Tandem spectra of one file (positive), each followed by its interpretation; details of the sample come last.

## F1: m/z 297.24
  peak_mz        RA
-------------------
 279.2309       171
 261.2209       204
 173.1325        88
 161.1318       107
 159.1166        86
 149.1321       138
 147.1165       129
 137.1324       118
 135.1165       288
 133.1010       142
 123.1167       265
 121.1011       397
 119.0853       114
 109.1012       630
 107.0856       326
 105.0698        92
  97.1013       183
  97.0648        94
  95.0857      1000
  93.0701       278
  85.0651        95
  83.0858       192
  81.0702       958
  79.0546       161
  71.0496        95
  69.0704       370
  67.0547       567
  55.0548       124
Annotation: Low-mass fragments fit 97.1013 C7H13+, 97.0648 C6H9O+, 95.0857 C7H11+, 93.0701 C7H9+, 85.0651 C5H9O+, 83.0858 C6H11+, 81.0702 C6H9+, 79.0546 C6H7+, 71.0496 C4H7O+, 69.0704 C5H9+, 67.0547 C5H7+, 55.0548 C4H7+. No formula scored well. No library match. It comes off at 208 s.

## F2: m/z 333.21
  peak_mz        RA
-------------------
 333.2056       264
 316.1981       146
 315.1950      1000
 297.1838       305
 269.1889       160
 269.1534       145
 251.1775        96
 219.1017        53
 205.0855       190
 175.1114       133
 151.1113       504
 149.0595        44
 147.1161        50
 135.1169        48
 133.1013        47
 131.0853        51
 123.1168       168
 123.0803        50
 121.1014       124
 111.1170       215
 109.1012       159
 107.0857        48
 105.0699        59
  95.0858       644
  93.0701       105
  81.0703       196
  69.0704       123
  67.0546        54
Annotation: Low-mass fragments fit 131.0853 C10H11+, 111.1170 C8H15+, 109.1012 C8H13+, 105.0699 C8H9+, 95.0858 C7H11+, 93.0701 C7H9+, 81.0703 C6H9+, 69.0704 C5H9+, 67.0546 C5H7+. No formula scored well. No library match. It comes off at 204 s.

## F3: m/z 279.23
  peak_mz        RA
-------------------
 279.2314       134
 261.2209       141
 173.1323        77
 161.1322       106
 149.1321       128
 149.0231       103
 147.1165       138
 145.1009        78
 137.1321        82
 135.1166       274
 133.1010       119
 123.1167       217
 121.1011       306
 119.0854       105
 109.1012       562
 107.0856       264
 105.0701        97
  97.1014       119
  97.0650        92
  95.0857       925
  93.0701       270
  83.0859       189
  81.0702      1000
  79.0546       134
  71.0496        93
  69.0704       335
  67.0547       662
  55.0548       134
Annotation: Low-mass fragments fit 161.1322 C12H17+, 149.1321 C11H17+, 137.1321 C10H17+, 119.0854 C9H11+, 109.1012 C8H13+, 107.0856 C8H11+, 97.1014 C7H13+, 83.0859 C6H11+, 79.0546 C6H7+, 71.0496 C4H7O+, 69.0704 C5H9+, 67.0547 C5H7+, 55.0548 C4H7+. No formula scored well. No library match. It comes off at 208 s.

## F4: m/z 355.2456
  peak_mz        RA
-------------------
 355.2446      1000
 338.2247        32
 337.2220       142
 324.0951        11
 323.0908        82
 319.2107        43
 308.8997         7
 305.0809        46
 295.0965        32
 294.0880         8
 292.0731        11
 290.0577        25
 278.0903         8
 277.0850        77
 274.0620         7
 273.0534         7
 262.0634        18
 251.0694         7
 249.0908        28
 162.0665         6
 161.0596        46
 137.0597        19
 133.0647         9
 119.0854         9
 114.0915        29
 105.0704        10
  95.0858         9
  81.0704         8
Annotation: Low-mass fragments fit 119.0854 C9H11+, 114.0915 C6H12NO+, 105.0704 C8H9+, 95.0858 C7H11+, 81.0704 C6H9+. No formula scored well. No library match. It comes off at 208 s.

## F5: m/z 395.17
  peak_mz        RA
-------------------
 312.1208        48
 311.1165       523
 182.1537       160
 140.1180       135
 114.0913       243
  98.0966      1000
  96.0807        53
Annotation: Low-mass fragments fit 140.1180 C7H14N3+, 114.0913 C6H12NO+, 98.0966 C6H12N+, 96.0807 C6H10N+. No formula scored well. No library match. It comes off at 207 s.

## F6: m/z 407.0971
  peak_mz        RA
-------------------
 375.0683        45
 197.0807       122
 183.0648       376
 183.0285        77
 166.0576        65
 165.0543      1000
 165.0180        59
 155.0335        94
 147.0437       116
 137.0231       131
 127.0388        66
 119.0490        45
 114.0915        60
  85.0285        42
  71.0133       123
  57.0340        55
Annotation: Low-mass fragments fit 114.0915 C6H12NO+, 71.0133 C3H3O2+, 57.0340 C3H5O+. No formula scored well. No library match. It comes off at 208 s.

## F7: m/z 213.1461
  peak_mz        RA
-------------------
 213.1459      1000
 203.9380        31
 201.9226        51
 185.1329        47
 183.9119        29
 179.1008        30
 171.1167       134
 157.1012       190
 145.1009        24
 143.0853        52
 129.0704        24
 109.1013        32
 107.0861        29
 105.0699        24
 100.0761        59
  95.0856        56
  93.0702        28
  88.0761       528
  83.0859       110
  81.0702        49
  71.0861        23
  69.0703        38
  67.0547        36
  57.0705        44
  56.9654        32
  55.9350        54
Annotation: Low-mass fragments fit 57.0705 C4H9+. No formula scored well. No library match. It comes off at 203 s.

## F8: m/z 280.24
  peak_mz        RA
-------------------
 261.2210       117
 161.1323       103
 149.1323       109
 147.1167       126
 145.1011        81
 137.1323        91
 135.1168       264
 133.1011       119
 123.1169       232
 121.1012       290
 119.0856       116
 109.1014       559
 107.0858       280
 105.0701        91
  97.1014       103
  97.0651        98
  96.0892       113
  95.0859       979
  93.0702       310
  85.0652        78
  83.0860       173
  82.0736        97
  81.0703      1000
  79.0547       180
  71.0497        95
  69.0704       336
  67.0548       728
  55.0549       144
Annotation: Low-mass fragments fit 161.1323 C12H17+, 149.1323 C11H17+, 137.1323 C10H17+, 119.0856 C9H11+, 109.1014 C8H13+, 107.0858 C8H11+, 105.0701 C8H9+, 97.1014 C7H13+, 97.0651 C6H9O+, 95.0859 C7H11+, 93.0702 C7H9+, 85.0652 C5H9O+, 83.0860 C6H11+, 81.0703 C6H9+, 79.0547 C6H7+, 71.0497 C4H7O+, 69.0704 C5H9+, 67.0548 C5H7+, 55.0549 C4H7+. No formula scored well. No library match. It comes off at 209 s.

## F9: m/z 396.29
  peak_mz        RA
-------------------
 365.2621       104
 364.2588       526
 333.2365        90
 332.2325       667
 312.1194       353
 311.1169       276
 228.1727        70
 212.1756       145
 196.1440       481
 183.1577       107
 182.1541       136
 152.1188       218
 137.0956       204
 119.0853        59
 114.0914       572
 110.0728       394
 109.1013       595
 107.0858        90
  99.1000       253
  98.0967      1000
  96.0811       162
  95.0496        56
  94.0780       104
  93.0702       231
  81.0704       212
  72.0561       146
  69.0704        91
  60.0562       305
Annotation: Low-mass fragments fit 119.0853 C9H11+, 114.0914 C6H12NO+, 109.1013 C8H13+, 107.0858 C8H11+, 98.0967 C6H12N+, 96.0811 C6H10N+, 95.0496 C6H7O+, 93.0702 C7H9+, 81.0704 C6H9+, 69.0704 C5H9+. No formula scored well. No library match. It comes off at 202 s.

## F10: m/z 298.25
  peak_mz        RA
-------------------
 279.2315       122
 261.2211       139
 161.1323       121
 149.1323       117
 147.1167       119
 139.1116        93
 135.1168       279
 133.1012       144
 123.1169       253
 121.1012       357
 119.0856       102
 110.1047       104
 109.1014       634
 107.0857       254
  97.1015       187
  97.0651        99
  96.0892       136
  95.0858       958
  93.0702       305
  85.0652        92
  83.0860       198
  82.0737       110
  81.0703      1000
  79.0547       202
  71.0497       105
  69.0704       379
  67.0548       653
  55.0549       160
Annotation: Low-mass fragments fit 161.1323 C12H17+, 149.1323 C11H17+, 119.0856 C9H11+, 109.1014 C8H13+, 107.0857 C8H11+, 97.1015 C7H13+, 97.0651 C6H9O+, 95.0858 C7H11+, 93.0702 C7H9+, 85.0652 C5H9O+, 83.0860 C6H11+, 81.0703 C6H9+, 79.0547 C6H7+, 71.0497 C4H7O+, 69.0704 C5H9+, 67.0548 C5H7+, 55.0549 C4H7+. No formula scored well. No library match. It comes off at 209 s.

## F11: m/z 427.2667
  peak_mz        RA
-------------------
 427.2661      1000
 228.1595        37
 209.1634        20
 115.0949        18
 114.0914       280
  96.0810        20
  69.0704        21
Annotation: Low-mass fragments fit 114.0914 C6H12NO+, 96.0810 C6H10N+, 69.0704 C5H9+. No formula scored well. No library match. It comes off at 205 s.

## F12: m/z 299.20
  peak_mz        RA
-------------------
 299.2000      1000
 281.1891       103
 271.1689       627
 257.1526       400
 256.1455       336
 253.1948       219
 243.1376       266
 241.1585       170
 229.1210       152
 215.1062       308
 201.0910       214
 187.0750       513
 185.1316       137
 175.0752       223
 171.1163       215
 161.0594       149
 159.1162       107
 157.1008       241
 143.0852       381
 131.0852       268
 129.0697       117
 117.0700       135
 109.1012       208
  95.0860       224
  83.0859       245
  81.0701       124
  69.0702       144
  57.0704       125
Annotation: Low-mass fragments fit 157.1008 C12H13+, 143.0852 C11H11+, 131.0852 C10H11+, 129.0697 C10H9+, 117.0700 C9H9+, 109.1012 C8H13+, 95.0860 C7H11+, 83.0859 C6H11+, 81.0701 C6H9+, 69.0702 C5H9+, 57.0704 C4H9+. No formula scored well. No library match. It comes off at 206 s.

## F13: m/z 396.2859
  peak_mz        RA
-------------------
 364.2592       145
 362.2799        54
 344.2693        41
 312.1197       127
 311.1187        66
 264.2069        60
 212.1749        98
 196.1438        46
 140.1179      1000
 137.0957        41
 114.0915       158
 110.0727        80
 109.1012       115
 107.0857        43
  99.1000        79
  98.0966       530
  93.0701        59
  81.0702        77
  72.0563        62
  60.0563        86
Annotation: Low-mass fragments fit 140.1179 C7H14N3+, 114.0915 C6H12NO+, 109.1012 C8H13+, 98.0966 C6H12N+, 93.0701 C7H9+, 81.0702 C6H9+. No formula scored well. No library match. It comes off at 206 s.

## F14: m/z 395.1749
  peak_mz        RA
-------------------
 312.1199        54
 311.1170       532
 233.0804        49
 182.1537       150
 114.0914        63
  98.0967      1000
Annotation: Low-mass fragments fit 114.0914 C6H12NO+, 98.0967 C6H12N+. No formula scored well. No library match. It comes off at 203 s.

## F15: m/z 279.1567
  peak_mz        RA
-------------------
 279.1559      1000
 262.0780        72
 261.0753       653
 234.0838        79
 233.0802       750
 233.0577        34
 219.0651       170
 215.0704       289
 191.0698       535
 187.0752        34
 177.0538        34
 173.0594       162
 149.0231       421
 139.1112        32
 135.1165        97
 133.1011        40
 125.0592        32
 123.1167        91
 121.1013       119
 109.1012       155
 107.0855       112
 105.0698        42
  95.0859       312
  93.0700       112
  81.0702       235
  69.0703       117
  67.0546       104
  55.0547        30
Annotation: Low-mass fragments fit 109.1012 C8H13+, 107.0855 C8H11+, 95.0859 C7H11+, 93.0700 C7H9+, 81.0702 C6H9+, 69.0703 C5H9+, 67.0546 C5H7+. No formula scored well. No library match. It comes off at 206 s.

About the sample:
Organism or sample type: Euphorbiaceae
Acquired on: Q-Exactive Plus
Study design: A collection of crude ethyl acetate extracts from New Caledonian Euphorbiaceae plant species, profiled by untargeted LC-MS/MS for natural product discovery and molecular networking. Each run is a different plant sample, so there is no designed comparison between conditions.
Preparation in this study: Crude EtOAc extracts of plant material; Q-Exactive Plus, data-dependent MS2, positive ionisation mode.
Setting: New Caledonia
Material: plant crude extract
Method: Q-Exactive Plus, ddMS2, positive mode
Extract: ethyl acetate
Data set: New Caledonian Euphorbiaceae part1
MassIVE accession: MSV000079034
